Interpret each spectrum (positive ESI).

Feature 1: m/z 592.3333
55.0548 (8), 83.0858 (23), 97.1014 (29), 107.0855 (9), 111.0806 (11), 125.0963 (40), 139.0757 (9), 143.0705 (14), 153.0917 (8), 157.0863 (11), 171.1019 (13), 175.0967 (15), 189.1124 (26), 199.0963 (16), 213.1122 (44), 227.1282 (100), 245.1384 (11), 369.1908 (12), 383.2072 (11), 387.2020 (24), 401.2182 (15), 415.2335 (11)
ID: Best ion formula, uncertain: C28H50NO12+. tR 267 s.
Annotated peaks: 415.2335: C21H35O8+; 401.2182: C20H33O8+; 387.2020: C19H31O8+; 383.2072: C20H31O7+; 369.1908: C19H29O7+; 245.1384: C12H21O5+; 227.1282: C12H19O4+; 213.1122: C11H17O4+; 199.0963: C10H15O4+; 189.1124: C9H17O4+; 175.0967: C8H15O4+; 171.1019: C9H15O3+; 157.0863: C8H13O3+; 153.0917: C9H13O2+; 143.0705: C7H11O3+; 139.0757: C8H11O2+; 125.0963: C8H13O+; 111.0806: C7H11O+; 107.0855: C8H11+; 97.1014: C7H13+; 83.0858: C6H11+; 55.0548: C4H7+

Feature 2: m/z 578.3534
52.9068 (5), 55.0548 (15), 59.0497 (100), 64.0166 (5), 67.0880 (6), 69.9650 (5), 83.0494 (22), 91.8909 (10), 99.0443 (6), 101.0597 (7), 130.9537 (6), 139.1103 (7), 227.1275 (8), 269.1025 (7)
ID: Best ion formula, uncertain: C28H52NO11+. tR 265 s.
Annotated peaks: 269.1025: C13H17O6+; 227.1275: C12H19O4+; 101.0597: C5H9O2+; 99.0443: C5H7O2+; 83.0494: C5H7O+; 59.0497: C3H7O+; 55.0548: C4H7+

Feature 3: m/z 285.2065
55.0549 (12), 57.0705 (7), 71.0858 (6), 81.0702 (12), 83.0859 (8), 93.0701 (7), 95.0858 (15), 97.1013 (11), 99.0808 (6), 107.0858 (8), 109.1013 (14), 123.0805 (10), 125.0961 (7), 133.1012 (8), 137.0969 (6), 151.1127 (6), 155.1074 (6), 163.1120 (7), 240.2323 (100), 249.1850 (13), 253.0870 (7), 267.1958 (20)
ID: Composition C16H29O4+; not identified further. tR 269 s.

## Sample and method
Source: Homo sapiens
Instrument: Q Exactive
Study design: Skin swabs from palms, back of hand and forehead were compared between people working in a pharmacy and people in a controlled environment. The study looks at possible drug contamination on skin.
Material: skin swab
Title: Pharm vs Control Skin study
Keywords: Skin, Metabolomics, Drugs
MassIVE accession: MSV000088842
